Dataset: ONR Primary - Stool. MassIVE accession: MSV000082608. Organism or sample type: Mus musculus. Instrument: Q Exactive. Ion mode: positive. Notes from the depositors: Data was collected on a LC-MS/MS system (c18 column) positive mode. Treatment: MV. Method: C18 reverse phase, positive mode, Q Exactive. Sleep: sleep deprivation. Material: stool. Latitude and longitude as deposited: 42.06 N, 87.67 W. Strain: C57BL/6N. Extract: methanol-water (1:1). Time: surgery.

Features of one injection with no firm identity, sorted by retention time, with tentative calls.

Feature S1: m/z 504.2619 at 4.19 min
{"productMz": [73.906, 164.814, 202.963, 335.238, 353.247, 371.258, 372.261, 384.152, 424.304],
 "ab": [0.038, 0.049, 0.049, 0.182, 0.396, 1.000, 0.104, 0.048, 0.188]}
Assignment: Composition C24H42NO8S+; not identified further. A better scan would help confirm this.

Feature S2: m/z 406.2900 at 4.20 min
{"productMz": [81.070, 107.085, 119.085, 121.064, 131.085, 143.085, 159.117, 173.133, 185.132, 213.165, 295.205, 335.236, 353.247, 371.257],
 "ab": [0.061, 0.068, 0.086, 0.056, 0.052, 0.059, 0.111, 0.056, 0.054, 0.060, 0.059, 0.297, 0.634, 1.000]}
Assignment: Low-mass fragments fit 159.117 C12H15+, 143.085 C11H11+, 131.085 C10H11+, 119.085 C9H11+, 107.085 C8H11+, 81.070 C6H9+.

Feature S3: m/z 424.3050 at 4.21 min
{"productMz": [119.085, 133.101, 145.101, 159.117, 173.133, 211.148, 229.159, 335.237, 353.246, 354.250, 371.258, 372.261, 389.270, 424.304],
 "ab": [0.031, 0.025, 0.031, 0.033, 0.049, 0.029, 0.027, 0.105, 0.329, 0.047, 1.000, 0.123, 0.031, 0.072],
 "annotation": ["", "", "", "", "C13H17+", "", "", "C24H31O+ loss of H11NO4", "C24H33O2+ loss of H9NO3", "", "C24H35O3+ loss of 2 H2O + NH3", "", "", "precursor"]}
Assignment: [M+NH4]+ of C24H38O5; probably 3-Dehydrocholic acid, CC(CCC(=O)O)C1CCC2C3C(O)CC4CC(=O)CCC4(C)C3CC(O)C12C or a near isomer. Class: Steroids and steroid derivatives.
Possible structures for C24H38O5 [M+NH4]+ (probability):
39% 3-Dehydrocholic acid, CC(CCC(=O)O)C1CCC2C3C(O)CC4CC(=O)CCC4(C)C3CC(O)C12C
61% other

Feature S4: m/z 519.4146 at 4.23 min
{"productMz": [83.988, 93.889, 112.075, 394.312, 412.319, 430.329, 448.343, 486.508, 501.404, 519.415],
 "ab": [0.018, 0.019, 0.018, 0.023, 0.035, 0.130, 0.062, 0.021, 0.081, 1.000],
 "annotation": ["", "", "C6H10NO+", "", "", "C27H44NO3+ loss of C4H11NO", "C27H46NO4+ loss of C4H9N", "", "C31H53N2O3+ loss of H2O", "precursor"]}
Assignment: Tentative composition C31H55N2O4+. A better scan would help confirm this.
Possible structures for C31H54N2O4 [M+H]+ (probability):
13% CCC(C)C(=O)NC1CCC23CC24C(O)CC2(C)C(C(C)N(C)C)C(O)CC2(C)C4CCC3C1(C)CO
3% CC1C=C2C(=O)CC3(C)C(C(C)N(C)C)C(O)CC3(C)C2CCCC(C)(CO)C(NC(=O)C(C)C)CC1
84% other

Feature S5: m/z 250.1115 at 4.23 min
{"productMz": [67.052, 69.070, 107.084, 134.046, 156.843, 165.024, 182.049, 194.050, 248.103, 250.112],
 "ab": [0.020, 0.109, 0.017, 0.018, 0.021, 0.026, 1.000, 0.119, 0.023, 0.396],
 "annotation": ["", "C5H9+ (*CC=C(C)C)", "", "", "", "", "C6H8N5S+ (*Nc1nc(SC)nc2nc[nH]c12)", "C7H8N5S+ (*CNc1nc(SC)nc2nc[nH]c12)", "", "precursor"]}
Assignment: Likely N-(3-methylbut-2-enyl)-2-methylsulfanyl-7H-purin-6-amine, CSc1nc(NCC=C(C)C)c2[nH]cnc2n1 (C11H15N5S, [M+H]+).
Possible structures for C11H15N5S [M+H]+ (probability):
74% N-(3-methylbut-2-enyl)-2-methylsulfanyl-7H-purin-6-amine, CSc1nc(NCC=C(C)C)c2[nH]cnc2n1
26% other

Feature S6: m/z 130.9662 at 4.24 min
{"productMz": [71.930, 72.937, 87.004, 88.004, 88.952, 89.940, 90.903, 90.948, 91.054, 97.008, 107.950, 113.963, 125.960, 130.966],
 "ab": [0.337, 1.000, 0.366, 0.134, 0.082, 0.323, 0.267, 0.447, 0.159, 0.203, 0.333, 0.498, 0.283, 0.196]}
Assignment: Likely iron adduct ion: FeC2H5NO2+.

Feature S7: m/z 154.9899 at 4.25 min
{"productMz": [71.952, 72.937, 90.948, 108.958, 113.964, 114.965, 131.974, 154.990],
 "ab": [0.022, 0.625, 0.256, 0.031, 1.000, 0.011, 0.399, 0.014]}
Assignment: Likely inorganic or metal-containing ion.

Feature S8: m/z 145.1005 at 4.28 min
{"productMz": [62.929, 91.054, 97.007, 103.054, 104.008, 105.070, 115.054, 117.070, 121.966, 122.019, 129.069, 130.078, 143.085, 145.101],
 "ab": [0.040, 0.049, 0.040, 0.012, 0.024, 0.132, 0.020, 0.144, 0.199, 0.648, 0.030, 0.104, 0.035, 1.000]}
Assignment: Composition C11H13+; not identified further.
